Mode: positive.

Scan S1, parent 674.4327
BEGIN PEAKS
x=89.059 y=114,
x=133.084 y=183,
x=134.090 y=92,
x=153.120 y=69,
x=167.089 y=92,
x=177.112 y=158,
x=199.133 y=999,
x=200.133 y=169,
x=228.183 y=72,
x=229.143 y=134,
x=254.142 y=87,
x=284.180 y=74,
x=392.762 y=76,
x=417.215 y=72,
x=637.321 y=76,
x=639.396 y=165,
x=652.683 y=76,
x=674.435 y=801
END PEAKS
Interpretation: Ion C31H64NO14+, likely [M+NH4]+ of C31H60O14; structure open. This scan alone may not settle the call. Estimated probability 0.71. tR 251 s.
Peak formulas, by exact mass: 674.435: C31H64NO14+ (precursor) | 639.396: C31H59O13+ loss of H2O + NH3 | 229.143: C12H21O4+ | 199.133: C11H19O3+ | 89.059: C4H9O2+

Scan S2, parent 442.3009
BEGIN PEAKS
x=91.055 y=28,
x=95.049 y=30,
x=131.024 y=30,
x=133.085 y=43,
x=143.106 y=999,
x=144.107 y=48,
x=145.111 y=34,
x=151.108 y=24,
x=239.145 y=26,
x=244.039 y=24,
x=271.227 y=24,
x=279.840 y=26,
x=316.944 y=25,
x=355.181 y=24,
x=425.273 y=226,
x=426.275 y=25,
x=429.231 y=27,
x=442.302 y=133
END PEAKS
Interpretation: Best ion formula, uncertain: C20H44NO9+. Another ion of the same compound would help confirm this. Estimated probability 0.56. tR 252 s.
Peak formulas, by exact mass: 442.302: C20H44NO9+ (precursor) | 425.273: C20H41O9+ loss of NH3 | 143.106: C8H15O2+ | 133.085: C6H13O3+

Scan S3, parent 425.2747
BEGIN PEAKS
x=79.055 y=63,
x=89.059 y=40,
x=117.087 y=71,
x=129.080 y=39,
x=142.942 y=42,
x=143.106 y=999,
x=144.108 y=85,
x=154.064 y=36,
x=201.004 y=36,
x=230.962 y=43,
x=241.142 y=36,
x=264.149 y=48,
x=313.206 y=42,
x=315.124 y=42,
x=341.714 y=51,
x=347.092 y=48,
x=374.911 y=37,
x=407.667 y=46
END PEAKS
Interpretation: Best ion formula, uncertain: C20H41O9+. Estimated probability 0.53. tR 252 s.
Ranked candidates for C20H40O9 [M+H]+: CCOC(=O)CCCCCOCCOCCOCCOCCOCCOCCO (0.04) | CCCCC(OCCOCCOCCOCCOCCOCCO)C(=O)OCC (0.04) | CCCCOCC1(OCCOCCO)COCCOCCOCCOCCOC1 (0.03) | CCCCOCC1(OCCO)COCCOCCOCCOCCOCCOC1 (0.03) | not listed (0.86)
Peak formulas, by exact mass: 143.106: C8H15O2+ | 89.059: C4H9O2+ | 79.055: C6H7+

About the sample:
Organism: Homo sapiens
MS platform: maXis
Study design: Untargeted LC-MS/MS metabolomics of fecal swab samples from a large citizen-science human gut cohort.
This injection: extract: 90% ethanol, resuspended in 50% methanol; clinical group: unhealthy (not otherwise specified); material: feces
Project: AmericanGut3K dataset
